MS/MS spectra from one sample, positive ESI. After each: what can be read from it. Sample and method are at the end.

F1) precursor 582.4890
strong (>30%): 304.2647 [C20H34NO+]
medium (5-30%): 305.2696 282.2822 558.0178 280.2668 324.2887 [C20H38NO2+] 310.3131 262.2508 [C16H33NNa+] 261.2219 [C18H29O+] 322.2807 579.5475 327.3357 135.1177 [C10H15+] 323.2821 95.0864 [C7H11+] 283.2815 299.3010 562.5168
weak (<5%): 311.3144
Annotation?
Ion formula probably C36H65NNaO3+. Another ion of the same compound would help confirm this. (p = 0.51). tR 642 s.

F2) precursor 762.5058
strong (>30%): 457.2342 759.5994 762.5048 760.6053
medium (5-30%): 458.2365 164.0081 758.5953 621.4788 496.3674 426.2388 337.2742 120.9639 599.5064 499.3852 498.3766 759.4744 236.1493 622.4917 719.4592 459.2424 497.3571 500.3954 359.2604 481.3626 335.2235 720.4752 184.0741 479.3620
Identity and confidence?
Ion formula C41H74NNaO8P+; adduct and structure open. A better scan would help confirm this. tR 736 s.

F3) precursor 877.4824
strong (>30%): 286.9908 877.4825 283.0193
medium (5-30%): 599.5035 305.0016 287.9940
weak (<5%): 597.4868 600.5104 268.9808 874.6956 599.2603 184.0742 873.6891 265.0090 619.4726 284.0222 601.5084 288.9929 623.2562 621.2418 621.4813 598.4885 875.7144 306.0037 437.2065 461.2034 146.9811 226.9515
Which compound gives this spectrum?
Ion formula C45H75NaO13P+; adduct and structure open. A better scan would help confirm this. tR 790 s.

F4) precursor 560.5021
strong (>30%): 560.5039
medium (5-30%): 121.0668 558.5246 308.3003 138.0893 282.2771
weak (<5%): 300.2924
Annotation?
Ion formula C34H67NNaO3+; adduct and structure open. Another ion of the same compound would help confirm this. tR 743 s.

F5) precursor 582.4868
strong (>30%): 306.2800 [C20H36NO+]
medium (5-30%): 324.2912 582.4869 [precursor] 307.2817 308.2959 [C20H38NO+]
weak (<5%): 326.3040 325.2916 304.2622 245.2247
Annotation?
Ion C36H65NNaO3+, likely [M+Na]+ of C36H65NO3; structure open. Another ion of the same compound would help confirm this. (p = 0.82). tR 681 s.

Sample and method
Source given for the study: food metagenome
MS platform: maXis
Preparation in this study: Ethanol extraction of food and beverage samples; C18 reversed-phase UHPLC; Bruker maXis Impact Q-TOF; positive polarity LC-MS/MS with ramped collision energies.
Material: food and beverage
Extract: ethanol
Method: C18 RP-UHPLC, Bruker maXis Impact Q-TOF, positive mode LC-MS/MS
Study: Global Foodomics dataset 3500
Repository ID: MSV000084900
